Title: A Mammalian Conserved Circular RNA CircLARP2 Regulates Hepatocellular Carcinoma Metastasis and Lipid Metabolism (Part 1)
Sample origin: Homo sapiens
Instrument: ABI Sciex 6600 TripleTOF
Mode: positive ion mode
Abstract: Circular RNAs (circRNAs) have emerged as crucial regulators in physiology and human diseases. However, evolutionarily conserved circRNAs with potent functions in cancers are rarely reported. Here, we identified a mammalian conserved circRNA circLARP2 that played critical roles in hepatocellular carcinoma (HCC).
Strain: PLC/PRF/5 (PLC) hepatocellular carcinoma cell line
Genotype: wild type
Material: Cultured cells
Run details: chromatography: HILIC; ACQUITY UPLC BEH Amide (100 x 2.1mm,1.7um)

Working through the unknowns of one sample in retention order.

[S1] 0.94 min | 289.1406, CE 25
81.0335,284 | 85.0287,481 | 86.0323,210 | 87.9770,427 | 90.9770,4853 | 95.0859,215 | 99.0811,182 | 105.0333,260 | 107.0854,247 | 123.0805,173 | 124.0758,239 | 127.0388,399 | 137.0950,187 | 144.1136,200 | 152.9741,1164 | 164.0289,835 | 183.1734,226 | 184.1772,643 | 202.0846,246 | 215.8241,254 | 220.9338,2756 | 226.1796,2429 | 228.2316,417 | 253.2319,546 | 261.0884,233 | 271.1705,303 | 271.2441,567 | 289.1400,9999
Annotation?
Ion formula probably C15H22NaO4+. This ion alone may not settle the call.

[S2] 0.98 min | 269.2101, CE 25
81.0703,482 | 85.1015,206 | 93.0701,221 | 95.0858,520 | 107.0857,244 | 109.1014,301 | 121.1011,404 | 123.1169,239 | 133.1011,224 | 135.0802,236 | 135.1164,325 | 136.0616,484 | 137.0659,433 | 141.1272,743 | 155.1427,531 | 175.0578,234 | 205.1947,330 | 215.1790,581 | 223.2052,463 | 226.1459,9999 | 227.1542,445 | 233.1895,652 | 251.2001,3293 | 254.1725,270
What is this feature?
The ion is C16H29O3+. This ion alone may not settle the call. Some main peaks are unassigned, so the spectrum may be mixed. The spectrum may be mixed.

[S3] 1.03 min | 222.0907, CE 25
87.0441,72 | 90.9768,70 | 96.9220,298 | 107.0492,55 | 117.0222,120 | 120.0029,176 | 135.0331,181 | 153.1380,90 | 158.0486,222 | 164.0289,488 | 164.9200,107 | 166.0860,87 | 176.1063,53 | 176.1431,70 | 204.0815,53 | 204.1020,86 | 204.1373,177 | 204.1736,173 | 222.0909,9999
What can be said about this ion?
Mass differences fit H2O to 204.0815. By mass alone: 107.0492 C7H7O+, 87.0441 C4H7O2+.
